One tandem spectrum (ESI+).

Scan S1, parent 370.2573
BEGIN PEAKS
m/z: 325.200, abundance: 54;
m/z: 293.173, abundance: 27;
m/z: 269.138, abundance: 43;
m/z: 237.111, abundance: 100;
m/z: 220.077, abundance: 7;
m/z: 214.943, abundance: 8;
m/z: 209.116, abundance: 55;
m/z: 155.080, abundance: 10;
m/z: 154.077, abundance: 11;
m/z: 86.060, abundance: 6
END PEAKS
Tentative composition C20H36NO5+. tR 295 s.
Fragment ions: 154.077 C12H10+•; 209.116 C12H17O3+ (C8H19NO2 lost); 269.138 C14H21O5+ (C6H15N lost); 293.173 C17H25O4+ (C3H11NO lost); 325.200 C18H29O5+ (C2H7N lost)

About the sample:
Species: Homo sapiens
Instrument: Q Exactive
Sample: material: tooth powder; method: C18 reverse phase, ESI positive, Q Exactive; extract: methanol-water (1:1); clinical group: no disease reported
Data set: phase2 1000 teeth
